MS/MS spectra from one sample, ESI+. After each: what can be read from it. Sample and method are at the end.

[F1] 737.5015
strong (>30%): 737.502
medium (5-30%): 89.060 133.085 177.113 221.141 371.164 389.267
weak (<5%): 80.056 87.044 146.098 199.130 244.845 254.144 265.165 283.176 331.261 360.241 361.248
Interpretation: Tentative composition C36H74NaO13+. This ion alone may not settle the call. Elutes at 5.5 min.

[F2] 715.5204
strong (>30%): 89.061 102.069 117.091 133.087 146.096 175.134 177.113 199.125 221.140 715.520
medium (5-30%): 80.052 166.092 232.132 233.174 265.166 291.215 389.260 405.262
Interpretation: Ion C36H75O13+, likely [M+H]+ of C36H74O13; structure open. Elutes at 5.5 min.

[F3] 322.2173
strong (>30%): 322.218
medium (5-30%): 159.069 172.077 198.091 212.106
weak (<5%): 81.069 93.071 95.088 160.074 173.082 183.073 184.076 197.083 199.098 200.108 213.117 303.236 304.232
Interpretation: Tentative formulas, best first: C22H28NO+ (score 0.85, explains 45%). If right, neutral C22H27NO, [M+H]+. Assuming C22H28NO+: fragment formulas: 200.108 C13H14NO+, 184.076 C12H10NO+, 172.077 C11H10NO+, 93.071 C7H9+, 81.069 C6H9+. Elutes at 5.6 min.

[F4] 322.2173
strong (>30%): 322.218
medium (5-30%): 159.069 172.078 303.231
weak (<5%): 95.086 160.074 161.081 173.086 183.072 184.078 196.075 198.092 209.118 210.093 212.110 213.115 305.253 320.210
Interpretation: Fragments with one fitting formula: 95.086 C7H11+. Elutes at 5.6 min.

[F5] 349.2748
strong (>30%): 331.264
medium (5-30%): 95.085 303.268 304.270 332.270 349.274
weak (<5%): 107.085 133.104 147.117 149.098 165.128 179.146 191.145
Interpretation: Tentative composition C22H37O3+. This scan alone may not settle the call. Confidence 0.76. Elutes at 5.6 min.
Fragment ions: m/z 95.085 C7H11+; m/z 331.264 C22H35O2+; m/z 349.274 precursor

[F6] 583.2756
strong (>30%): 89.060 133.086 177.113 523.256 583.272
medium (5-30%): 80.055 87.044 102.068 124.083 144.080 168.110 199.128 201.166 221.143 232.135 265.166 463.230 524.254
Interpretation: Tentative composition C27H44NaO12+. This scan alone may not settle the call. Confidence 0.74. Elutes at 5.6 min.
Fragment ions: m/z 87.044 C4H7O2+; m/z 89.060 C4H9O2+; m/z 201.166 C15H21+; m/z 265.166 C12H25O6+; m/z 463.230 C23H36NaO8+; m/z 583.272 precursor

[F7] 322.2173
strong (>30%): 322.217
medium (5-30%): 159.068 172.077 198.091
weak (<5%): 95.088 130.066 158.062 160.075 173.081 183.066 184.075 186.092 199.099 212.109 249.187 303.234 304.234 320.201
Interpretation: Tentative composition C22H28NO+. Confidence 0.58. Elutes at 5.6 min.
Fragment ions: m/z 130.066 C9H8N+; m/z 159.068 C10H9NO+•; m/z 172.077 C11H10NO+; m/z 186.092 C12H12NO+; m/z 212.109 C14H14NO+; m/z 322.217 precursor
Candidates for C22H27NO [M+H]+, with the chance of each: CCC=CCC=CCC=CCCCc1cc(=O)c2ccccc2[nH]1 (in silico) (0.21); none of these (0.79)

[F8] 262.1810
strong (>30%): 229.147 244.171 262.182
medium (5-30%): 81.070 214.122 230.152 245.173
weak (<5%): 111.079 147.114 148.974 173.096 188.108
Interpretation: Tentative composition C16H24NO2+. This scan alone may not settle the call. Confidence 0.90. Elutes at 5.6 min.
Fragment ions: m/z 81.070 C6H9+; m/z 229.147 C15H19NO+•; m/z 244.171 C16H22NO+; m/z 262.182 precursor

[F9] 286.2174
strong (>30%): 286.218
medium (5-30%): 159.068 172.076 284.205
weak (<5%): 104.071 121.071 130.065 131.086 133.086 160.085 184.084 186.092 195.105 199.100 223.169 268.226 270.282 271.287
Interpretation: Ion C19H28NO+, likely [M+H]+ of C19H27NO; structure open. Elutes at 5.6 min.

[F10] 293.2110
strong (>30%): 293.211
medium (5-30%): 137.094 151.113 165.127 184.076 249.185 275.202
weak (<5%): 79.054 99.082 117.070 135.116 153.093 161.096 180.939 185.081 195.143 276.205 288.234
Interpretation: Precursor loses H2O to 275.202. Fragments with one fitting formula: 151.113 C10H15O+, 117.070 C9H9+, 99.082 C6H11O+, 79.054 C6H7+. Elutes at 5.6 min.

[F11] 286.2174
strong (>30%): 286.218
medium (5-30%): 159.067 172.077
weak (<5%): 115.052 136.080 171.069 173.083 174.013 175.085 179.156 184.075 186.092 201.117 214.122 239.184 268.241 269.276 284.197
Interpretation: Ion C19H28NO+, likely [M+H]+ of C19H27NO; structure open. Elutes at 5.6 min.

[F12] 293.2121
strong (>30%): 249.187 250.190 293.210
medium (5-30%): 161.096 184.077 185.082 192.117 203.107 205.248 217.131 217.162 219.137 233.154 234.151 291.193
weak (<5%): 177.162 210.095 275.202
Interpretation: Unknown. Elutes at 5.6 min.

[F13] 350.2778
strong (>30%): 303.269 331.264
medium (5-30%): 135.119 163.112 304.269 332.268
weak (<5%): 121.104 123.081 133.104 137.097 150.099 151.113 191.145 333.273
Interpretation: Tentative formulas, best first: C20H36N3O2+ (score 0.65, explains 56%). If right, neutral C20H35N3O2, [M+H]+. Assuming C20H36N3O2+: main product ions: 163.112 C11H15O+, 151.113 C10H15O+, 137.097 C9H13O+. Elutes at 5.6 min.

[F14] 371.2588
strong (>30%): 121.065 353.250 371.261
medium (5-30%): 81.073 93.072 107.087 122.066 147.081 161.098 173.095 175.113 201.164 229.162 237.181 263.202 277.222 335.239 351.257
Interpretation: Tentative composition C24H35O3+. This scan alone may not settle the call. Confidence 0.83. Elutes at 5.6 min.
Fragment ions: m/z 121.065 C8H9O+; m/z 147.081 C10H11O+; m/z 175.113 C12H15O+; m/z 201.164 C15H21+; m/z 263.202 C17H27O2+; m/z 335.239 C24H31O+; m/z 353.250 C24H33O2+; m/z 371.261 precursor

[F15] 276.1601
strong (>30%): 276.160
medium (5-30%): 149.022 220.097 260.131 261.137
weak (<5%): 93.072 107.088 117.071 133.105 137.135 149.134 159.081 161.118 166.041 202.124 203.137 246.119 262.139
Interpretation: Tentative composition C16H22NO3+. Confidence 0.57. Elutes at 5.6 min.
Fragment ions: m/z 117.071 C9H9+; m/z 149.134 C11H17+; m/z 159.081 C11H11O+; m/z 161.118 C8H17O3+; m/z 202.124 C13H16NO+; m/z 220.097 C12H14NO3+; m/z 260.131 C15H18NO3+; m/z 261.137 C15H19NO3+•; m/z 276.160 precursor

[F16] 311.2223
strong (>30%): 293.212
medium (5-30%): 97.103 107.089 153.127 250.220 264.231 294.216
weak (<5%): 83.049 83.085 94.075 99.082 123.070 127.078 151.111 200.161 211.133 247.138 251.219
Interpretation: Ion C18H31O4+, likely [M+H]+ of C18H30O4; structure open. Confidence 0.84. Elutes at 5.6 min.
Fragment ions: m/z 83.085 C6H11+; m/z 99.082 C6H11O+; m/z 211.133 C12H19O3+; m/z 293.212 C18H29O3+

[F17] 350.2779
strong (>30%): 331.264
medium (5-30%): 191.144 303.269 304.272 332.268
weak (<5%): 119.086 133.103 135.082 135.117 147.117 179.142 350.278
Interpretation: Tentative composition C22H37O3+. The selected precursor is its M+1 isotope peak. Confidence 0.51. Elutes at 5.7 min.

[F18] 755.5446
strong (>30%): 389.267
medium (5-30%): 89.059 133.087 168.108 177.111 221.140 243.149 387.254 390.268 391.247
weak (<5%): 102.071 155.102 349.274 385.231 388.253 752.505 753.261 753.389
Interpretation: Tentative composition C46H75O8+. Elutes at 5.7 min.

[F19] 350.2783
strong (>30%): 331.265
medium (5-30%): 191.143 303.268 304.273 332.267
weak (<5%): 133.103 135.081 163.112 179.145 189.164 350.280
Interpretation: Tentative formulas, best first: C20H36N3O2+ (score 0.67, explains 73%). If right, neutral C20H35N3O2, [M+H]+. Elutes at 5.7 min.

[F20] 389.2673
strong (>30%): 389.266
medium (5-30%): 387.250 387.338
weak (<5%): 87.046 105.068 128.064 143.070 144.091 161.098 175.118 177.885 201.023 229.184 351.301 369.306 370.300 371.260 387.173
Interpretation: Precursor loses H2O to 371.260. Elutes at 5.7 min.

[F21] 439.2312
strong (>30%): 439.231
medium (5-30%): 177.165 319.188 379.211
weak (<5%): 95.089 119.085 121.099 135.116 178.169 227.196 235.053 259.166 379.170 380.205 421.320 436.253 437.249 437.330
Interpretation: Tentative composition C21H36NaO8+. This scan alone may not settle the call. Elutes at 5.7 min.

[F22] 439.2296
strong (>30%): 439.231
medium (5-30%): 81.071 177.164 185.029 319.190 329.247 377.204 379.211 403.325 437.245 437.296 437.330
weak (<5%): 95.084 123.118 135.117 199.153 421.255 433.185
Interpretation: Tentative composition C21H36NaO8+. Confidence 0.59. Elutes at 5.7 min.
Fragment ions: m/z 123.118 C9H15+; m/z 135.117 C10H15+; m/z 177.164 C13H21+; m/z 185.029 C4H9O8+; m/z 379.211 C19H32NaO6+; m/z 439.231 precursor

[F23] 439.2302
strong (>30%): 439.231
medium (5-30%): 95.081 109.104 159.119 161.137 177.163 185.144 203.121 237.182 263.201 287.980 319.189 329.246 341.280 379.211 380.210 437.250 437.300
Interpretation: Tentative composition C21H36NaO8+. Elutes at 5.7 min.

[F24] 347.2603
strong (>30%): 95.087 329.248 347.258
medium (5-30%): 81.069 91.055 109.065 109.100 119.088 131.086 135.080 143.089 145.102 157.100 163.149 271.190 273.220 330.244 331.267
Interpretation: Tentative composition C22H35O3+. This scan alone may not settle the call. Elutes at 5.7 min.

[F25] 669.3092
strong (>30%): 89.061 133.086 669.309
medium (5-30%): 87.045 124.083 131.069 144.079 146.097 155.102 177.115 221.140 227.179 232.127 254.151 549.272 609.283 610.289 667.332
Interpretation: Tentative composition C31H50NaO14+. This scan alone may not settle the call. Confidence 0.81. Elutes at 5.7 min.
Fragment ions: m/z 87.045 C4H7O2+; m/z 89.061 C4H9O2+; m/z 221.140 C10H21O5+; m/z 669.309 precursor

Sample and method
Organism: Homo sapiens
MS platform: maXis
Study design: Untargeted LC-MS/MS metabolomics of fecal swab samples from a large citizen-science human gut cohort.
Material: feces
Extract: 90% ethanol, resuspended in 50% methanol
Clinical group: unhealthy (not otherwise specified)
Project: AmericanGut3K dataset
Accession: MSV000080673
